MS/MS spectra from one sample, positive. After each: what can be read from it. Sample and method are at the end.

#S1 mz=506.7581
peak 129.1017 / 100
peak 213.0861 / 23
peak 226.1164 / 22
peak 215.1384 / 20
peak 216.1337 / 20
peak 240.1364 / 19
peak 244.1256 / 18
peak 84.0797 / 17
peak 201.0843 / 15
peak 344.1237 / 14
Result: By mass alone: 129.1017 C6H13N2O+, 84.0797 C5H10N+. Commonly read as 84.0797 (lysine or pipecolate immonium), though other structures fit. It comes off at 204 s.

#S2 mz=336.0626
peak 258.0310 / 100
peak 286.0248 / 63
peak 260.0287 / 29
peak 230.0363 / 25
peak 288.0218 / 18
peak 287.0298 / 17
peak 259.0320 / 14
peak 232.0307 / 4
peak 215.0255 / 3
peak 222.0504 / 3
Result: [M+H]+ of C16H14ClNO5; best candidate, uncertain: COC(=O)c1c(C)nc(CO)c(C(=O)O)c1-c1ccccc1Cl. Estimated probability 0.52. It comes off at 212 s.
Candidates for C16H14ClNO5 [M+H]+, with the chance of each: COC(=O)c1c(C)nc(CO)c(C(=O)O)c1-c1ccccc1Cl 0.52 | COC(=O)c1c(CO)nc(C)c(C(=O)O)c1-c1ccccc1Cl (in silico) 0.06 | none of these 0.42
Fragment ions: 286.0248: C15H9ClNO3+ (CH6O2 lost) | 258.0310: C14H9ClNO2+ (C2H6O3 lost) | 230.0363: C13H9ClNO+

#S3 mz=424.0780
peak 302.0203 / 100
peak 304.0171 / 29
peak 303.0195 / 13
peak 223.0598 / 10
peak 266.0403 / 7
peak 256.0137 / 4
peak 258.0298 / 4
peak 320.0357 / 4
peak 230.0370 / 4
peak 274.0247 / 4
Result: [M+H]+ of C19H18ClNO8; a weak lead is CCOC(=O)c1c(COCC(=O)O)nc(CO)c(C(=O)O)c1-c1ccccc1Cl or something close to it. Estimated probability 0.52. It comes off at 219 s.
Candidates for C19H18ClNO8 [M+H]+, with the chance of each: CCOC(=O)c1c(COCC(=O)O)nc(CO)c(C(=O)O)c1-c1ccccc1Cl 0.27 | CCOC(=O)c1c(COCC(=O)O)nc(C)c(C(=O)O)c1-c1c(O)cccc1Cl (in silico) 0.04 | none of these 0.69
Fragment ions: 302.0203: C15H9ClNO4+ | 266.0403: C9H13ClNO6+ | 258.0298: C14H9ClNO2+ | 256.0137: C14H7ClNO2+ | 223.0598: C11H11O5+

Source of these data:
Organism or sample type: Homo sapiens
Mass spectrometer: maXis
Material: plasma
Study: S aureus infection biomarkers
